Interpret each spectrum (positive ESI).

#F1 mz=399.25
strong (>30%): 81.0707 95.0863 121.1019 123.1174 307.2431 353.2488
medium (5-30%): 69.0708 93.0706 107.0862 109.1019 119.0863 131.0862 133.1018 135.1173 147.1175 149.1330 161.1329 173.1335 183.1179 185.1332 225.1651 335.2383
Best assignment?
Fragments with one fitting formula: 131.0862 C10H11+, 119.0863 C9H11+, 109.1019 C8H13+, 107.0862 C8H11+, 95.0863 C7H11+, 93.0706 C7H9+, 81.0707 C6H9+, 69.0708 C5H9+. No confident formula. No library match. Observed at 6.4 min.

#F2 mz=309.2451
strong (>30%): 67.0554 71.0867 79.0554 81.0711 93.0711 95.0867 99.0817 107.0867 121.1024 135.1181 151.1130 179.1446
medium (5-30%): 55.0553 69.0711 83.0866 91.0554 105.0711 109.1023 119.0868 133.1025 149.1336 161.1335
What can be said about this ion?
Fragments with one fitting formula: 149.1336 C11H17+, 109.1023 C8H13+, 107.0867 C8H11+, 95.0867 C7H11+, 93.0711 C7H9+, 83.0866 C6H11+, 81.0711 C6H9+, 79.0554 C6H7+, 71.0867 C5H11+, 69.0711 C5H9+, 67.0554 C5H7+, 55.0553 C4H7+. No confident formula. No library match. Observed at 6.8 min.

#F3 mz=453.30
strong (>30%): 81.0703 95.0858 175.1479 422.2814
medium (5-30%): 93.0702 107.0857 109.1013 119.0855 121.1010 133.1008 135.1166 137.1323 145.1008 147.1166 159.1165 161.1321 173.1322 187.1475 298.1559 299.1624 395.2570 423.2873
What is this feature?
Fragments with one fitting formula: 81.0703 C6H9+. No confident formula. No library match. Observed at 6.7 min.

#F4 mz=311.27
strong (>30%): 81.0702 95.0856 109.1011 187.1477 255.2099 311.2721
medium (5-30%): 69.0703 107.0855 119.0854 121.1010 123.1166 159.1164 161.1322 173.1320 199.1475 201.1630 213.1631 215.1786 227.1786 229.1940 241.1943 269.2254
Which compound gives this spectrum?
Fragments with one fitting formula: 69.0703 C5H9+. No confident formula. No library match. Observed at 6.8 min.

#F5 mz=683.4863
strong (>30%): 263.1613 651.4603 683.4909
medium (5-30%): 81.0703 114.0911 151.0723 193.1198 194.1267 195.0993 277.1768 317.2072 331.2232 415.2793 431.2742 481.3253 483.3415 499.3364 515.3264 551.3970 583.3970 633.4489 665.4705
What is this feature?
Fragments with one fitting formula: 81.0703 C6H9+. No confident formula. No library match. Observed at 6.8 min.

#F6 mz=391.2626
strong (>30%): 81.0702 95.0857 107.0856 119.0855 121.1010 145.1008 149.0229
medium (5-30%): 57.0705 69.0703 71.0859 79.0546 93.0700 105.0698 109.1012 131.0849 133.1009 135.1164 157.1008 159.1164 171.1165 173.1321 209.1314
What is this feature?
Fragments with one fitting formula: 71.0859 C5H11+, 69.0703 C5H9+, 57.0705 C4H9+. No confident formula. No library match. Observed at 6.3 min.

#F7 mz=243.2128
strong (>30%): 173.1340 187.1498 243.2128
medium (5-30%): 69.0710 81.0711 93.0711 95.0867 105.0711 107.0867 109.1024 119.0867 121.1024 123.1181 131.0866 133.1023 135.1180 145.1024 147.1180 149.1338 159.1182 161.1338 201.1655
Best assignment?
Fragments with one fitting formula: 149.1338 C11H17+, 109.1024 C8H13+, 107.0867 C8H11+, 95.0867 C7H11+, 93.0711 C7H9+, 81.0711 C6H9+, 69.0710 C5H9+. No confident formula. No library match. Observed at 7.0 min.

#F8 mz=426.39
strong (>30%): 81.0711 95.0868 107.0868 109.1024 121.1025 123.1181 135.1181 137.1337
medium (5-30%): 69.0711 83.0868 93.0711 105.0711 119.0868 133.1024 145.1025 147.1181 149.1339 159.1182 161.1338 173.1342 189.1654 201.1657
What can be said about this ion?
Fragments with one fitting formula: 149.1339 C11H17+, 137.1337 C10H17+, 109.1024 C8H13+, 107.0868 C8H11+, 95.0868 C7H11+, 93.0711 C7H9+, 83.0868 C6H11+, 81.0711 C6H9+, 69.0711 C5H9+. No confident formula. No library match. Observed at 6.9 min.

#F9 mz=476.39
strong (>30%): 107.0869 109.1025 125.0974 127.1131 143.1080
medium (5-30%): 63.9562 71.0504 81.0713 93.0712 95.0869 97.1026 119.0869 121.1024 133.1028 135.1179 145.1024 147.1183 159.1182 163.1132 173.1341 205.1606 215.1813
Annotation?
Fragments with one fitting formula: 109.1025 C8H13+, 107.0869 C8H11+, 97.1026 C7H13+, 95.0869 C7H11+, 93.0712 C7H9+, 81.0713 C6H9+. No confident formula. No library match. Observed at 7.1 min.

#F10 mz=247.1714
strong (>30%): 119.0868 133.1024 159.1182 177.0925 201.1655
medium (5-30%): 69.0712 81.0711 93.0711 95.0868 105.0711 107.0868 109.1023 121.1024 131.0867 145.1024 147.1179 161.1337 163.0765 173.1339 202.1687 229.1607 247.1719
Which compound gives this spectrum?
Fragments with one fitting formula: 109.1023 C8H13+, 107.0868 C8H11+, 95.0868 C7H11+, 93.0711 C7H9+, 81.0711 C6H9+, 69.0712 C5H9+. No confident formula. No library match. Observed at 6.7 min.

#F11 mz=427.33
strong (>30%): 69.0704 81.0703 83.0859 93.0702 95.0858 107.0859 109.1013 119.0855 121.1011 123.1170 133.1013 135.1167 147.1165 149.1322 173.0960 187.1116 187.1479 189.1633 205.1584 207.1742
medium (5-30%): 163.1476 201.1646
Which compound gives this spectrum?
Fragments with one fitting formula: 83.0859 C6H11+, 69.0704 C5H9+. No confident formula. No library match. Observed at 6.6 min.

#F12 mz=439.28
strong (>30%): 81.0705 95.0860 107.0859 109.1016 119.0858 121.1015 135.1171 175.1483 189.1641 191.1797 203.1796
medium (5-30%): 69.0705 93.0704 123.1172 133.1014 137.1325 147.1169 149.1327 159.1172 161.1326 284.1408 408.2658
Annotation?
Fragments with one fitting formula: 95.0860 C7H11+, 93.0704 C7H9+, 81.0705 C6H9+, 69.0705 C5H9+. No confident formula. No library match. Observed at 6.1 min.

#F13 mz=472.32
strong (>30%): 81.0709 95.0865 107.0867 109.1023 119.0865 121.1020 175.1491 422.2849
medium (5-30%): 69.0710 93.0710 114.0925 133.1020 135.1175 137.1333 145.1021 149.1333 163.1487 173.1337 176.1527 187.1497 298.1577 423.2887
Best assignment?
Fragments with one fitting formula: 149.1333 C11H17+, 137.1333 C10H17+, 119.0865 C9H11+, 109.1023 C8H13+, 107.0867 C8H11+, 95.0865 C7H11+, 93.0710 C7H9+, 81.0709 C6H9+, 69.0710 C5H9+. No confident formula. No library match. Observed at 6.7 min.

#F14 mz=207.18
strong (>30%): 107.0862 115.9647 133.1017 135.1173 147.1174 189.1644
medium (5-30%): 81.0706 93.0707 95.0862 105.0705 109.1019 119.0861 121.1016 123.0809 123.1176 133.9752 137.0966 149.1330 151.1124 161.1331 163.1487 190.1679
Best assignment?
No confident formula. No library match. Observed at 6.7 min.

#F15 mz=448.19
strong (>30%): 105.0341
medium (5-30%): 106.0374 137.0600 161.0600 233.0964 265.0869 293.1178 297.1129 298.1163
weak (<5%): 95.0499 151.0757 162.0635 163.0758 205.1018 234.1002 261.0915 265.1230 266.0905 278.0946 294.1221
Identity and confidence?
No confident formula. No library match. Observed at 6.2 min.

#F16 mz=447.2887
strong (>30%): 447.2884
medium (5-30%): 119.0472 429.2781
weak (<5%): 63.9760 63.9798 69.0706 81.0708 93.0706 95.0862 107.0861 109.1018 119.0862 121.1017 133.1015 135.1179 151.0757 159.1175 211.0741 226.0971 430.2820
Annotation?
Fragments with one fitting formula: 119.0862 C9H11+, 109.1018 C8H13+, 107.0861 C8H11+, 95.0862 C7H11+, 93.0706 C7H9+, 81.0708 C6H9+, 69.0706 C5H9+. No confident formula. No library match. Observed at 6.5 min.

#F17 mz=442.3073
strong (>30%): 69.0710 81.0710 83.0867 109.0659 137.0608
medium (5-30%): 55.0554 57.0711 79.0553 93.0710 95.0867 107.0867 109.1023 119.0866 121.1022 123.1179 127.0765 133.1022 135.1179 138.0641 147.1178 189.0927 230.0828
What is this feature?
Tentative composition C28H41O4+. The selected precursor is its M+1 isotope peak. Confidence 0.79. Observed at 6.7 min.

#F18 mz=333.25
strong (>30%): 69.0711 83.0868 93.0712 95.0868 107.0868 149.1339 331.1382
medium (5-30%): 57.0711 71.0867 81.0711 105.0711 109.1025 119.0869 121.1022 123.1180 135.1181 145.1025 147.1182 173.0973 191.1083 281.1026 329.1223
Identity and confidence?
Fragments with one fitting formula: 149.1339 C11H17+, 109.1025 C8H13+, 107.0868 C8H11+, 95.0868 C7H11+, 93.0712 C7H9+, 83.0868 C6H11+, 81.0711 C6H9+, 71.0867 C5H11+, 69.0711 C5H9+, 57.0711 C4H9+. No confident formula. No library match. Observed at 6.9 min.

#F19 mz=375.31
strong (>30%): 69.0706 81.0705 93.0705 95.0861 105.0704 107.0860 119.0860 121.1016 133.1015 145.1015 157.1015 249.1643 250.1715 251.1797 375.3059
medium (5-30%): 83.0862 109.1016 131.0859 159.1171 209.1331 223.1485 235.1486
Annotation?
Fragments with one fitting formula: 107.0860 C8H11+, 105.0704 C8H9+, 95.0861 C7H11+, 93.0705 C7H9+, 83.0862 C6H11+, 81.0705 C6H9+, 69.0706 C5H9+. No confident formula. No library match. Observed at 6.6 min.

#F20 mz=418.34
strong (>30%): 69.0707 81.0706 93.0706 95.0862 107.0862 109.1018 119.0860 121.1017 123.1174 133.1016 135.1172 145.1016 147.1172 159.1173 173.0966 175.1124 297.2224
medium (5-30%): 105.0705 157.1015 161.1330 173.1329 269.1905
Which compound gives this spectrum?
Fragments with one fitting formula: 109.1018 C8H13+, 107.0862 C8H11+, 105.0705 C8H9+, 95.0862 C7H11+, 93.0706 C7H9+, 81.0706 C6H9+, 69.0707 C5H9+. No confident formula. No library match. Observed at 6.5 min.

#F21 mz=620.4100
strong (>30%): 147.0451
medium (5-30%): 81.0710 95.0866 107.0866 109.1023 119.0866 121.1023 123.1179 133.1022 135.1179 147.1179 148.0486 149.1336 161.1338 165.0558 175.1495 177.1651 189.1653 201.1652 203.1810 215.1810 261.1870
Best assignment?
Fragments with one fitting formula: 149.1336 C11H17+, 109.1023 C8H13+, 107.0866 C8H11+, 95.0866 C7H11+, 81.0710 C6H9+. No confident formula. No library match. Observed at 6.6 min.

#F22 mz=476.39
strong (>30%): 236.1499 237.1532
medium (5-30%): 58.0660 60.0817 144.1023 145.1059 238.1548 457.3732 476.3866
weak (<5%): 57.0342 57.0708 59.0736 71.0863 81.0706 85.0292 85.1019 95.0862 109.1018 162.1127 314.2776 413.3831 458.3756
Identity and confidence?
Fragments with one fitting formula: 60.0817 C3H10N+, 58.0660 C3H8N+. No confident formula. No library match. Observed at 6.4 min.

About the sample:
Species: Euphorbiaceae
Instrument: Q-Exactive Plus
Preparation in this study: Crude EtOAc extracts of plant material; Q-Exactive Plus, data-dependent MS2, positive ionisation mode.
Sample metadata: material: plant crude extract; setting: New Caledonia; method: Q-Exactive Plus, ddMS2, positive mode; extract: ethyl acetate
Project: New Caledonian Euphorbiaceae part1
Tags: euphorbiaceae, new-caledonia
